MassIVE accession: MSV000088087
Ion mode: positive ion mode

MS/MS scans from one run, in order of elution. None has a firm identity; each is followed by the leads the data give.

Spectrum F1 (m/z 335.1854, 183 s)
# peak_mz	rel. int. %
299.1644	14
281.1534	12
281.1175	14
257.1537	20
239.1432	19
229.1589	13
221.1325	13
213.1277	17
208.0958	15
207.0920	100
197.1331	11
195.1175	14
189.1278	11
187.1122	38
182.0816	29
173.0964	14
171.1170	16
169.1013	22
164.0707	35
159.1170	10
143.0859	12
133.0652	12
Tentative composition C19H27O5+. Estimated probability 0.69.
Candidates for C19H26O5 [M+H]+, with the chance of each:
  CC1=CC2=CC(=O)C(C)C(CCC3CC(O)CC(=O)O3)C2C(O)C1 (in silico) 0.07
  Cc1c(C=CC(O)CC(O)CC(=O)O)ccc2c1C(O)CC(C)C2 0.05
  CC1C=Cc2cc(CO)ccc2C1CCC(O)CC(O)CC(=O)O 0.04
  other 0.84
Fragment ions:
  m/z 133.0652 C9H9O+
  m/z 143.0859 C11H11+
  m/z 159.1170 C12H15+
  m/z 169.1013 C13H13+
  m/z 171.1170 C13H15+
  m/z 173.0964 C12H13O+
  m/z 187.1122 C13H15O+
  m/z 189.1278 C13H17O+
  m/z 197.1331 C15H17+
  m/z 213.1277 C15H17O+
  m/z 221.1325 C17H17+
  m/z 229.1589 C16H21O+
  m/z 239.1432 C17H19O+ loss of C2H8O4
  m/z 257.1537 C17H21O2+ loss of C2H6O3
  m/z 281.1534 C19H21O2+ loss of 3 H2O
  m/z 299.1644 C19H23O3+ loss of 2 H2O

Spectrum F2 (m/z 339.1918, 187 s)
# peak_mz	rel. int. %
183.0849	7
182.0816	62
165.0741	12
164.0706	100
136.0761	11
Tentative composition C17H27N2O5+. This ion alone may not settle the call. Estimated probability 0.54.
Fragment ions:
  m/z 136.0761 C8H10NO+
  m/z 164.0706 C9H10NO2+
  m/z 182.0816 C9H12NO3+

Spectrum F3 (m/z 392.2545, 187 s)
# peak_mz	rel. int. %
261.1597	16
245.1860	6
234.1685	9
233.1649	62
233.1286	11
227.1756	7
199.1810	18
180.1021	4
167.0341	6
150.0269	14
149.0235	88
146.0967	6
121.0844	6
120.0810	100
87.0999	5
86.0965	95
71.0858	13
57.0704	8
[M+H]+ of C21H33N3O4; a weak lead is Leu-Phe-Ile, CCC(C)C(NC(=O)C(Cc1ccccc1)NC(=O)C(N)CC(C)C)C(=O)O or something close to it. Estimated probability 0.53.
Candidates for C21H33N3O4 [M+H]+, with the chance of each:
  Ile-Phe-Ile, CCC(C)C(N)C(=O)NC(Cc1ccccc1)C(=O)NC(C(=O)O)C(C)CC 0.09
  Leu-Phe-Ile, CCC(C)C(NC(=O)C(Cc1ccccc1)NC(=O)C(N)CC(C)C)C(=O)O 0.07
  Leu-Phe-Leu, CC(C)CC(N)C(=O)NC(Cc1ccccc1)C(=O)NC(CC(C)C)C(=O)O 0.05
  Ile-Phe-Leu, CCC(C)C(N)C(=O)NC(Cc1ccccc1)C(=O)NC(CC(C)C)C(=O)O 0.03
  other 0.76
Fragment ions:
  m/z 57.0704 C4H9+
  m/z 71.0858 C5H11+
  m/z 86.0965 C5H12N+
  m/z 120.0810 C8H10N+
  m/z 146.0967 C10H12N+
  m/z 149.0235 C8H5O3+
  m/z 167.0341 C8H7O4+
  m/z 180.1021 C10H14NO2+
  m/z 199.1810 C11H23N2O+
  m/z 227.1756 C12H23N2O2+
  m/z 233.1286 C13H17N2O2+
  m/z 233.1649 C14H21N2O+
  m/z 245.1860 C12H25N2O3+
  m/z 261.1597 C15H21N2O2+

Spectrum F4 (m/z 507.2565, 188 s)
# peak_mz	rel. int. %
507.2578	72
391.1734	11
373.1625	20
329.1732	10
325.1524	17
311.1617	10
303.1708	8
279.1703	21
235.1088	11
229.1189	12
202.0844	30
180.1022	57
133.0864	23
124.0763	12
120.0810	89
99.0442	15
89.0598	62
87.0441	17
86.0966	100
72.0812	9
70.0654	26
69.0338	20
Low-mass fragments fit 133.0864 C6H13O3+, 124.0763 C7H10NO+, 120.0810 C8H10N+, 99.0442 C5H7O2+, 89.0598 C4H9O2+, 87.0441 C4H7O2+, 86.0966 C5H12N+, 72.0812 C4H10N+, 70.0654 C4H8N+, 69.0338 C4H5O+. No confident formula. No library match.

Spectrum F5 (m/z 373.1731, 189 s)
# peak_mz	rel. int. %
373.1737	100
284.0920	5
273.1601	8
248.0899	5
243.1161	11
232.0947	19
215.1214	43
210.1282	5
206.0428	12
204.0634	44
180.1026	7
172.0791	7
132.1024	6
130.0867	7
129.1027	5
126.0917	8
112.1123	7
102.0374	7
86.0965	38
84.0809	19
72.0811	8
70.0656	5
Low-mass fragments fit 132.1024 C6H14NO2+, 130.0867 C6H12NO2+, 129.1027 C6H13N2O+, 126.0917 C7H12NO+, 112.1123 C7H14N+, 86.0965 C5H12N+, 84.0809 C5H10N+, 72.0811 C4H10N+, 70.0656 C4H8N+. No confident formula. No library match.

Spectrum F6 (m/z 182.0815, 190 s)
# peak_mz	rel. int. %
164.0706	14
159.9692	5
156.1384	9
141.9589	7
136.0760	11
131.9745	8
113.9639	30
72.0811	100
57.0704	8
Composition C9H12NO3+; not identified further.

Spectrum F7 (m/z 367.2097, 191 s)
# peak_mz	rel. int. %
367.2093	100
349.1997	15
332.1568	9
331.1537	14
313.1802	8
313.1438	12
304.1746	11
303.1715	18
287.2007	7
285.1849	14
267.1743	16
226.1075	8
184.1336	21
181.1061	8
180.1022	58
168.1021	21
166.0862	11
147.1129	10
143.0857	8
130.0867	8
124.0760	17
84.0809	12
Neutral losses: H2O to 349.1997. Low-mass fragments fit 147.1129 C6H15N2O2+, 143.0857 C11H11+, 130.0867 C6H12NO2+, 124.0760 C7H10NO+, 84.0809 C5H10N+. No confident formula. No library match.

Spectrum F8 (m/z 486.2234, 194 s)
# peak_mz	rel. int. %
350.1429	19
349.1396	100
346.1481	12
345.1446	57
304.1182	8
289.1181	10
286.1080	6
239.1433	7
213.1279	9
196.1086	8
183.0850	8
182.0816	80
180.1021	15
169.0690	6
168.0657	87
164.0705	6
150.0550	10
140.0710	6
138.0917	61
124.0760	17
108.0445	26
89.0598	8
Tentative formulas, best first: C25H32N3O7+, score 0.50. If right, neutral C25H31N3O7, [M+H]+. Under C25H32N3O7+: fragments: 349.1396 C17H21N2O6+, 345.1446 C18H21N2O5+, 304.1182 C16H18NO5+, 289.1181 C15H17N2O4+, 286.1080 C16H16NO4+, 239.1433 C17H19O+, 213.1279 C15H17O+, 196.1086 C9H14N3O2+, 182.0816 C9H12NO3+, 180.1021 C10H14NO2+, 168.0657 C8H10NO3+, 164.0705 C9H10NO2+, 150.0550 C8H8NO2+, 140.0710 C7H10NO2+, 138.0917 C8H12NO+, 124.0760 C7H10NO+, 108.0445 C6H6NO+. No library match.
